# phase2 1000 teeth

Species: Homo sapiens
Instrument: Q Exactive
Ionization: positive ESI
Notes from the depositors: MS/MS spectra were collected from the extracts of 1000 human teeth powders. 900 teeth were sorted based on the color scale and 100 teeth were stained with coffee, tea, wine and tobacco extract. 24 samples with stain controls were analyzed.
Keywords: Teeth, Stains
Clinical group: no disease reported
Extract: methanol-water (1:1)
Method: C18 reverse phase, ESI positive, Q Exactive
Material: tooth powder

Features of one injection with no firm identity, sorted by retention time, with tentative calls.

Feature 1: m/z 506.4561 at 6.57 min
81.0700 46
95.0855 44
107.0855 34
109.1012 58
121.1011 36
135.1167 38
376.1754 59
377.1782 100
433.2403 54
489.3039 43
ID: Ion C32H60NO3+, likely [M+NH4]+ of C32H56O3; structure open.
Peaks:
  81.0700 = C6H9+
  95.0855 = C7H11+
  107.0855 = C8H11+
  109.1012 = C8H13+
  121.1011 = C9H13+
  135.1167 = C10H15+

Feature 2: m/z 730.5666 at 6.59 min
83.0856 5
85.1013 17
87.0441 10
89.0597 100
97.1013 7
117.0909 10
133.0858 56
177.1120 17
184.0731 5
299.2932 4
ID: Tentatively CCCCCCCCCCCCCCCOCCOCCOCCOCCOCCOCCOCCOCCOCCOCCOCCO or a related isomer (C37H76O12, [M+NH4]+).
Peaks:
  83.0856 = C6H11+
  85.1013 = C6H13+
  87.0441 = C4H7O2+
  89.0597 = C4H9O2+
  97.1013 = C7H13+
  117.0909 = C6H13O2+
  133.0858 = C6H13O3+
  177.1120 = C8H17O4+
Ranked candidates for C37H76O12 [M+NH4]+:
  CCCCCCCCCCCCCCCOCCOCCOCCOCCOCCOCCOCCOCCOCCOCCOCCO: 0.41
  other: 0.59

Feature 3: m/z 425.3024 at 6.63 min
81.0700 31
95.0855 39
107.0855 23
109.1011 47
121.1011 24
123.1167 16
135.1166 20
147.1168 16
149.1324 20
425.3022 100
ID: Candidate ion formulas, none certain: C21H46O6P+ (score 0.44, explains 100%); C28H41O3+ (score 0.42, explains 100%). Small ions: 149.1324 C11H17+, 147.1168 C11H15+, 135.1166 C10H15+, 123.1167 C9H15+, 121.1011 C9H13+, 109.1011 C8H13+, 107.0855 C8H11+, 95.0855 C7H11+, 81.0700 C6H9+.

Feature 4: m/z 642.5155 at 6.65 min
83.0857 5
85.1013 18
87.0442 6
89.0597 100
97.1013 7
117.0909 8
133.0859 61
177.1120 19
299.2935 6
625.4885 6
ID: Tentatively CCCCCCCCCCCCCCCOCCOCCOCCOCCOCCOCCOCCOCCOCCO or a related isomer (C33H68O10, [M+NH4]+).
Peaks:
  83.0857 = C6H11+
  85.1013 = C6H13+
  87.0442 = C4H7O2+
  89.0597 = C4H9O2+
  97.1013 = C7H13+
  117.0909 = C6H13O2+
  133.0859 = C6H13O3+
  177.1120 = C8H17O4+
  299.2935 = C19H39O2+
  625.4885 = C33H69O10+ loss of NH3
Ranked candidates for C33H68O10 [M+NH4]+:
  CCCCCCCCCCCCCCCOCCOCCOCCOCCOCCOCCOCCOCCOCCO: 0.50
  other: 0.50

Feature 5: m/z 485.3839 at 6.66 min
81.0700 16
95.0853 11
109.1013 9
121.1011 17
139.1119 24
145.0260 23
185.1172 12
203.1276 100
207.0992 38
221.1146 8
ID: Small ions: 139.1119 C9H15O+, 121.1011 C9H13+, 109.1013 C8H13+, 95.0853 C7H11+, 81.0700 C6H9+.

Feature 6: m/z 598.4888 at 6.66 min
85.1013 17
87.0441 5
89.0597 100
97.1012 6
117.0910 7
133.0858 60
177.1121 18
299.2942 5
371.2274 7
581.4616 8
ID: Tentatively CCCCCCCCCCCCCCCOCCOCCOCCOCCOCCOCCOCCOCCO or a related isomer (C31H64O9, [M+NH4]+).
Peaks:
  85.1013 = C6H13+
  87.0441 = C4H7O2+
  97.1012 = C7H13+
  117.0910 = C6H13O2+
  299.2942 = C19H39O2+
  371.2274 = C16H35O9+
  581.4616 = C31H65O9+ loss of NH3
Ranked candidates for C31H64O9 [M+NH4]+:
  CCCCCCCCCCCCCCCOCCOCCOCCOCCOCCOCCOCCOCCO: 0.68
  other: 0.32

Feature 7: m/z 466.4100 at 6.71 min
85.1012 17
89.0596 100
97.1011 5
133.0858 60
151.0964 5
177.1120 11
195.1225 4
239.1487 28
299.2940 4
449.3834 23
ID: Tentatively CCCCCCCCCCCCCCCOCCOCCOCCOCCOCCO or a related isomer (C25H52O6, [M+NH4]+). Class: Organooxygen compounds.
Peaks:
  85.1012 = C6H13+
  97.1011 = C7H13+
  151.0964 = C6H15O4+
  239.1487 = C10H23O6+
  449.3834 = C25H53O6+ loss of NH3
Ranked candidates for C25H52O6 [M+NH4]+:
  CCCCCCCCCCCCCCCOCCOCCOCCOCCOCCO: 0.54
  other: 0.46

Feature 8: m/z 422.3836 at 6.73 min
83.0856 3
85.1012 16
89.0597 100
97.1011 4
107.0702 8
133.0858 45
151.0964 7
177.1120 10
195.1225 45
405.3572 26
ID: Tentatively 2-[2-[2-(2-pentadecoxyethoxy)ethoxy]ethoxy]ethanol, CCCCCCCCCCCCCCCOCCOCCOCCOCCO or a related isomer (C23H48O5, [M+NH4]+). Class: Organooxygen compounds.
Peaks:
  85.1012 = C6H13+
  107.0702 = C4H11O3+
  151.0964 = C6H15O4+
  195.1225 = C8H19O5+
  405.3572 = C23H49O5+ loss of NH3
Ranked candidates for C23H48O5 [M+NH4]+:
  2-[2-[2-(2-pentadecoxyethoxy)ethoxy]ethoxy]ethanol, CCCCCCCCCCCCCCCOCCOCCOCCOCCO: 0.52
  other: 0.48

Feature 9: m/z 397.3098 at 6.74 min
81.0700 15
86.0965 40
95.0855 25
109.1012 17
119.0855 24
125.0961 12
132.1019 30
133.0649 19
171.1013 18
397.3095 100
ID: Small ions: 132.1019 C6H14NO2+, 125.0961 C8H13O+, 119.0855 C9H11+, 109.1012 C8H13+, 95.0855 C7H11+, 86.0965 C5H12N+, 81.0700 C6H9+. Commonly read as 86.0965 (leucine or isoleucine immonium), though other structures fit.

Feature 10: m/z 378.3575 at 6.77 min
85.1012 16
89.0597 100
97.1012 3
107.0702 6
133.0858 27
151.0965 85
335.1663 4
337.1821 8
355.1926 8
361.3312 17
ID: Tentatively 2-[2-(2-pentadecoxyethoxy)ethoxy]ethanol, CCCCCCCCCCCCCCCOCCOCCOCCO or a related isomer (C21H44O4, [M+NH4]+).
Peaks:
  85.1012 = C6H13+
  107.0702 = C4H11O3+
  151.0965 = C6H15O4+
  361.3312 = C21H45O4+ loss of NH3
Ranked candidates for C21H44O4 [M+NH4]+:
  2-[2-(2-pentadecoxyethoxy)ethoxy]ethanol, CCCCCCCCCCCCCCCOCCOCCOCCO: 0.66
  other: 0.34

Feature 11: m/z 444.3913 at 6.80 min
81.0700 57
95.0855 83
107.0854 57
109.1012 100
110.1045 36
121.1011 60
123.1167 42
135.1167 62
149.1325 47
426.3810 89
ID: Candidate ion formulas, none certain: C26H51N3NaO+ (score 0.15, explains 80%). Losses from the precursor: H2O to 426.3810. Small ions: 149.1325 C11H17+, 135.1167 C10H15+, 123.1167 C9H15+, 121.1011 C9H13+, 109.1012 C8H13+, 107.0854 C8H11+, 95.0855 C7H11+, 81.0700 C6H9+.

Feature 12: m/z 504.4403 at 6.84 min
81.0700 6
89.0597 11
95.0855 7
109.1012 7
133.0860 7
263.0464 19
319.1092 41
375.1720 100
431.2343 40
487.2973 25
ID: Ion C32H58NO3+, likely [M+NH4]+ of C32H54O3; structure open. Some main peaks are unassigned, so the spectrum may be mixed.

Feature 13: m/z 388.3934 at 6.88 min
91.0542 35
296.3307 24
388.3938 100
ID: [M]+ of C27H50N: N-Benzyldimethylstearyl ammonium, CCCCCCCCCCCCCCCCCC[N+](C)(C)Cc1ccccc1, or an isomer much like it.
Peaks:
  91.0542 = C7H7+
  296.3307 = C20H42N+ loss of C7H8
  388.3938 = precursor
Ranked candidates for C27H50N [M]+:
  N-Benzyldimethylstearyl ammonium, CCCCCCCCCCCCCCCCCC[N+](C)(C)Cc1ccccc1: 0.97
  other: 0.03

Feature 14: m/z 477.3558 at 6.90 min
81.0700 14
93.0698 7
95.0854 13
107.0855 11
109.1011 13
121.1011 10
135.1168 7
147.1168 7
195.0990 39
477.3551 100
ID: Small ions: 147.1168 C11H15+, 135.1168 C10H15+, 121.1011 C9H13+, 109.1011 C8H13+, 107.0855 C8H11+, 95.0854 C7H11+, 93.0698 C7H9+, 81.0700 C6H9+.

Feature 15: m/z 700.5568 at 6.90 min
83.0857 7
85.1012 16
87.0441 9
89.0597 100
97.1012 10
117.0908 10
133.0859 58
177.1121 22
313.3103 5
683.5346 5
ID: Tentatively CCCCCCCCCCCCCCCCOCCOCCOCCOCCOCCOCCOCCOCCOCCOCCO or a related isomer (C36H74O11, [M+NH4]+).
Peaks:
  83.0857 = C6H11+
  85.1012 = C6H13+
  87.0441 = C4H7O2+
  89.0597 = C4H9O2+
  97.1012 = C7H13+
  117.0908 = C6H13O2+
  133.0859 = C6H13O3+
  177.1121 = C8H17O4+
  313.3103 = C20H41O2+
Ranked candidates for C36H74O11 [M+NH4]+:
  CCCCCCCCCCCCCCCCOCCOCCOCCOCCOCCOCCOCCOCCOCCOCCO: 0.51
  other: 0.49

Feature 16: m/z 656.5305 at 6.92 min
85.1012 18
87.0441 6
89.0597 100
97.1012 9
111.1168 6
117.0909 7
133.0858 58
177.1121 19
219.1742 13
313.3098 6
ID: Tentatively CCCCCCCCCCCCCCCCOCCOCCOCCOCCOCCOCCOCCOCCOCCO or a related isomer (C34H70O10, [M+NH4]+). Class: Organooxygen compounds.
Peaks:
  85.1012 = C6H13+
  87.0441 = C4H7O2+
  97.1012 = C7H13+
  111.1168 = C8H15+
  117.0909 = C6H13O2+
  219.1742 = C15H23O+
  313.3098 = C20H41O2+
Ranked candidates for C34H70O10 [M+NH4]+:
  CCCCCCCCCCCCCCCCOCCOCCOCCOCCOCCOCCOCCOCCOCCO: 0.66
  other: 0.34

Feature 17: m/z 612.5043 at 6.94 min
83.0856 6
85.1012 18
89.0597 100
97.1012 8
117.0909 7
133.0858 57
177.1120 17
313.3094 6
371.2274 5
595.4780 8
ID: Tentatively CCCCCCCCCCCCCCCCOCCOCCOCCOCCOCCOCCOCCOCCO or a related isomer (C32H66O9, [M+NH4]+).
Peaks:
  83.0856 = C6H11+
  85.1012 = C6H13+
  97.1012 = C7H13+
  117.0909 = C6H13O2+
  313.3094 = C20H41O2+
  371.2274 = C16H35O9+
  595.4780 = C32H67O9+ loss of NH3
Ranked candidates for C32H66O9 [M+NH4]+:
  CCCCCCCCCCCCCCCCOCCOCCOCCOCCOCCOCCOCCOCCO: 0.54
  other: 0.46

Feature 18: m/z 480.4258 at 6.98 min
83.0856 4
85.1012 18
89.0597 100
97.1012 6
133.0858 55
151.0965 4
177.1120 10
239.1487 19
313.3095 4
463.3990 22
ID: Tentatively 2-[2-[2-[2-(2-hexadecoxyethoxy)ethoxy]ethoxy]ethoxy]ethanol, CCCCCCCCCCCCCCCCOCCOCCOCCOCCOCCO or a related isomer (C26H54O6, [M+NH4]+). Class: Organooxygen compounds.
Peaks:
  85.1012 = C6H13+
  97.1012 = C7H13+
  151.0965 = C6H15O4+
  239.1487 = C10H23O6+
  463.3990 = C26H55O6+ loss of NH3
Ranked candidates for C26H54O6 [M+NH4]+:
  2-[2-[2-[2-(2-hexadecoxyethoxy)ethoxy]ethoxy]ethoxy]ethanol, CCCCCCCCCCCCCCCCOCCOCCOCCOCCOCCO: 0.69
  other: 0.31

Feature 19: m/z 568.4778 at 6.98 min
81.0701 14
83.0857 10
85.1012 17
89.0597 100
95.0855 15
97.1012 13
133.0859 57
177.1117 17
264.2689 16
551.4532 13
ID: Tentatively CCCCCCCCCCCCCCCCOCCOCCOCCOCCOCCOCCOCCO or a related isomer (C30H62O8, [M+NH4]+).
Peaks:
  81.0701 = C6H9+
  83.0857 = C6H11+
  85.1012 = C6H13+
  95.0855 = C7H11+
  97.1012 = C7H13+
  264.2689 = C18H34N+
  551.4532 = C30H63O8+ loss of NH3
Ranked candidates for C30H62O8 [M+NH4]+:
  CCCCCCCCCCCCCCCCOCCOCCOCCOCCOCCOCCOCCO: 0.65
  other: 0.35

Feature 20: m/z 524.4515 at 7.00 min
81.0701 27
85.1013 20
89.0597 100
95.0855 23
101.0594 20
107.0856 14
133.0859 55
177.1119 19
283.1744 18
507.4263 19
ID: Tentatively CCCCCCCCCCCCCCCCOCCOCCOCCOCCOCCOCCO or a related isomer (C28H58O7, [M+NH4]+).
Peaks:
  81.0701 = C6H9+
  85.1013 = C6H13+
  95.0855 = C7H11+
  101.0594 = C5H9O2+
  107.0856 = C8H11+
  283.1744 = C12H27O7+
  507.4263 = C28H59O7+ loss of NH3
Ranked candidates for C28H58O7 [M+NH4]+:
  CCCCCCCCCCCCCCCCOCCOCCOCCOCCOCCOCCO: 0.26
  other: 0.74

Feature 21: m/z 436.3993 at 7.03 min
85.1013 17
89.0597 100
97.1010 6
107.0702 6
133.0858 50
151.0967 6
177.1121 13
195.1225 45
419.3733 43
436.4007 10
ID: Likely 2-[2-[2-(2-hexadecoxyethoxy)ethoxy]ethoxy]ethanol, CCCCCCCCCCCCCCCCOCCOCCOCCOCCO or a close isomer (C24H50O5, [M+NH4]+).
Peaks:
  85.1013 = C6H13+
  97.1010 = C7H13+
  107.0702 = C4H11O3+
  151.0967 = C6H15O4+
  195.1225 = C8H19O5+
  419.3733 = C24H51O5+ loss of NH3
  436.4007 = precursor
Ranked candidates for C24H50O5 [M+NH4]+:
  2-[2-[2-(2-hexadecoxyethoxy)ethoxy]ethoxy]ethanol, CCCCCCCCCCCCCCCCOCCOCCOCCOCCO: 0.73
  other: 0.27

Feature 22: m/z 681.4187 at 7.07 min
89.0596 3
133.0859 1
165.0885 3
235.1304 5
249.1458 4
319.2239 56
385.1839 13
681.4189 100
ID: Candidate ion formulas, none certain: C35H62NaO11+ (score 0.27, explains 100%).

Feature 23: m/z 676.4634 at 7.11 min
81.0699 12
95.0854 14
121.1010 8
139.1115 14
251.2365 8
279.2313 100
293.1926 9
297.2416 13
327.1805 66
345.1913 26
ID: Small ions: 121.1010 C9H13+, 95.0854 C7H11+, 81.0699 C6H9+.

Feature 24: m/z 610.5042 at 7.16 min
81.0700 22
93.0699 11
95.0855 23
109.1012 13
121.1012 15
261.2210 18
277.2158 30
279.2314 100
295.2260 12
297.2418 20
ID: Ion C36H68NO6+, likely [M+NH4]+ of C36H64O6; structure open.
Peaks:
  81.0700 = C6H9+
  93.0699 = C7H9+
  95.0855 = C7H11+
  109.1012 = C8H13+
  121.1012 = C9H13+
  261.2210 = C18H29O+
  277.2158 = C18H29O2+
  279.2314 = C18H31O2+
  295.2260 = C18H31O3+
  297.2418 = C18H33O3+

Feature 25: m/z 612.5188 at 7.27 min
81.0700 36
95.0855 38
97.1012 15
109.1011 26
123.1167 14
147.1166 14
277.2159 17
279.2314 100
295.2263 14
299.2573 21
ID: Ion C36H70NO6+, likely [M+NH4]+ of C36H66O6; structure open.
Peaks:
  81.0700 = C6H9+
  95.0855 = C7H11+
  97.1012 = C7H13+
  109.1011 = C8H13+
  123.1167 = C9H15+
  147.1166 = C11H15+
  277.2159 = C18H29O2+
  279.2314 = C18H31O2+
  295.2263 = C18H31O3+
  299.2573 = C18H35O3+

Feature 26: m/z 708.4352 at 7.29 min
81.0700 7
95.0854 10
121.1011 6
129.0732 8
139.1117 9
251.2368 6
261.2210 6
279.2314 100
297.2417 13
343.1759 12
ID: Small ions: 139.1117 C9H15O+, 121.1011 C9H13+, 95.0854 C7H11+, 81.0700 C6H9+.

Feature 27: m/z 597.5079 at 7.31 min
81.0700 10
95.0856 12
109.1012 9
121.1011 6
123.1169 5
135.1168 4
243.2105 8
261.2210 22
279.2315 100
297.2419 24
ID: Best ion formula, uncertain: C36H69O6+.
Peaks:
  81.0700 = C6H9+
  95.0856 = C7H11+
  109.1012 = C8H13+
  121.1011 = C9H13+
  123.1169 = C9H15+
  243.2105 = C18H27+
  261.2210 = C18H29O+
  279.2315 = C18H31O2+
  297.2419 = C18H33O3+

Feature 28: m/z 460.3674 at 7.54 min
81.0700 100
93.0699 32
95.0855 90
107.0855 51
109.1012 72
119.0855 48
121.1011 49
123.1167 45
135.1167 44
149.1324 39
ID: Candidate ion formulas, none certain: C31H46N3+ (score 0.28, explains 100%). Small ions: 149.1324 C11H17+, 135.1167 C10H15+, 123.1167 C9H15+, 121.1011 C9H13+, 119.0855 C9H11+, 109.1012 C8H13+, 107.0855 C8H11+, 95.0855 C7H11+, 93.0699 C7H9+, 81.0700 C6H9+.

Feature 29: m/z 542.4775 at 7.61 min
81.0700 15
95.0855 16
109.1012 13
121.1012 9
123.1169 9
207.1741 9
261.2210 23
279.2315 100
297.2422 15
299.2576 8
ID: Best ion formula, uncertain: C32H64NO5+. This scan alone may not settle the call.
Peaks:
  81.0700 = C6H9+
  95.0855 = C7H11+
  109.1012 = C8H13+
  121.1012 = C9H13+
  123.1169 = C9H15+
  207.1741 = C14H23O+
  261.2210 = C18H29O+
  279.2315 = C18H31O2+
  297.2422 = C18H33O3+
  299.2576 = C18H35O3+

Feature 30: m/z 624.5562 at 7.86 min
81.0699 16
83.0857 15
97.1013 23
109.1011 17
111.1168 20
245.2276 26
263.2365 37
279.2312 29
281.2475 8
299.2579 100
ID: Best ion formula, uncertain: C38H74NO5+. This scan alone may not settle the call.
Peaks:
  81.0699 = C6H9+
  83.0857 = C6H11+
  97.1013 = C7H13+
  109.1011 = C8H13+
  111.1168 = C8H15+
  263.2365 = C18H31O+
  279.2312 = C18H31O2+
  281.2475 = C18H33O2+
  299.2579 = C18H35O3+

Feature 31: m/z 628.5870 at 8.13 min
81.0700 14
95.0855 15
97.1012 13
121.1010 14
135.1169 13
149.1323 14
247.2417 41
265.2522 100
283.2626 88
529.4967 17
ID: Tentatively (18-methoxy-18-oxooctadecan-7-yl) 12-methoxyoctadecanoate, CCCCCCC(CCCCCCCCCCC(=O)OC(CCCCCC)CCCCCCCCCCC(=O)OC)OC or a related isomer (C38H74O5, [M+NH4]+). Class: Fatty Acyls.
Peaks:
  81.0700 = C6H9+
  95.0855 = C7H11+
  97.1012 = C7H13+
  121.1010 = C9H13+
  135.1169 = C10H15+
  149.1323 = C11H17+
  247.2417 = C18H31+
  265.2522 = C18H33O+
  283.2626 = C18H35O2+
  529.4967 = C36H65O2+ loss of C2H13NO3
Ranked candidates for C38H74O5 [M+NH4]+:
  (18-ethoxy-18-oxooctadecan-7-yl) 12-hydroxyoctadecanoate, CCCCCCC(O)CCCCCCCCCCC(=O)OC(CCCCCC)CCCCCCCCCCC(=O)OCC: 0.10
  (18-methoxy-18-oxooctadecan-7-yl) 12-methoxyoctadecanoate, CCCCCCC(CCCCCCCCCCC(=O)OC(CCCCCC)CCCCCCCCCCC(=O)OC)OC: 0.05
  other: 0.85
